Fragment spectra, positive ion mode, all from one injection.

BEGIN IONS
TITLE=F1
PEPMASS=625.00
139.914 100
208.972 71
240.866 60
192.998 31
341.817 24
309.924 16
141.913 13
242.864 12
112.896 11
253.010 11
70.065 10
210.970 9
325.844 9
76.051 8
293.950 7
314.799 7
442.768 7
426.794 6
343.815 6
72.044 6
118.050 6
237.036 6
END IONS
Reads as inorganic or metal-containing ion. RT 0.4 min.

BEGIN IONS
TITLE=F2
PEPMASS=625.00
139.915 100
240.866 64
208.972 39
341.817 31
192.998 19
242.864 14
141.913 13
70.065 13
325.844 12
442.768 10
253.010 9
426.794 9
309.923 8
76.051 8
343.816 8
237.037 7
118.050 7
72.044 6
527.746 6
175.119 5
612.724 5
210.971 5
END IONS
Reads as inorganic or metal-containing ion. RT 0.4 min.

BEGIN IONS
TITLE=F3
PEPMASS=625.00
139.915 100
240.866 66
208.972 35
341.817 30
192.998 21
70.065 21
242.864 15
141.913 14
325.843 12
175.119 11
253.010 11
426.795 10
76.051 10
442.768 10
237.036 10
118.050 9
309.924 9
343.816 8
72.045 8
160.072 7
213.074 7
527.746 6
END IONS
Reads as inorganic or metal-containing ion. RT 0.4 min.

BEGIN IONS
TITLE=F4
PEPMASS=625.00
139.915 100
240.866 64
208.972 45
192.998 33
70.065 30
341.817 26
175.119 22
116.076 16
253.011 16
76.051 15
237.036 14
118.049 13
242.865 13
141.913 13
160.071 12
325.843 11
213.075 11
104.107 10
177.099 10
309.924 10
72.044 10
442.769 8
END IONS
Reads as inorganic or metal-containing ion. This scan alone may not settle the call. RT 0.4 min.

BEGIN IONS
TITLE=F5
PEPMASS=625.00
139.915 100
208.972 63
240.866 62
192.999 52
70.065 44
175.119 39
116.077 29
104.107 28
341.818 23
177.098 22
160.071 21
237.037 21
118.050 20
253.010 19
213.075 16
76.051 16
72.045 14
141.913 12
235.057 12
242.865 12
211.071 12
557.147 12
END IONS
Reads as inorganic or metal-containing ion. This scan alone may not settle the call. RT 0.4 min.

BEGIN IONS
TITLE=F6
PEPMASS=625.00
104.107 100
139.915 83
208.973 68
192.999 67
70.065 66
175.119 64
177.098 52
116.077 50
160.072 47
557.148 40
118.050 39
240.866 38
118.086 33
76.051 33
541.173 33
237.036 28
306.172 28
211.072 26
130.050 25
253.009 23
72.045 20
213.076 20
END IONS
Reads as inorganic or metal-containing ion. This scan alone may not settle the call. RT 0.4 min.

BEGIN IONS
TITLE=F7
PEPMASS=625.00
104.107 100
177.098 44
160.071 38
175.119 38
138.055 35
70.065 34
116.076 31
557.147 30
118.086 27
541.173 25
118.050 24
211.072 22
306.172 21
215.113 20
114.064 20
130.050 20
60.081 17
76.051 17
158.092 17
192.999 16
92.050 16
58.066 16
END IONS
Reads as inorganic or metal-containing ion. This scan alone may not settle the call. RT 0.5 min.

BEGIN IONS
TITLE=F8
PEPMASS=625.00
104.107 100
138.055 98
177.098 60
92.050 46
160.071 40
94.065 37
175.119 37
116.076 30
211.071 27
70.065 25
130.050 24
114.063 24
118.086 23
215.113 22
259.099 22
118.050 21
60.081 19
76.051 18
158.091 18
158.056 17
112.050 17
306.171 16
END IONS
Reads as inorganic or metal-containing ion. This scan alone may not settle the call. RT 0.5 min.

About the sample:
Source given for the study: cover crops
Study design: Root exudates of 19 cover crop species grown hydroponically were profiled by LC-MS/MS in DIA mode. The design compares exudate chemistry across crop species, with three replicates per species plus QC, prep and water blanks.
Setting: hydroponic
Method: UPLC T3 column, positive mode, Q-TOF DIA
Material: root exudate
Study: CoverCrop RootExudates LCMS/MS DIA
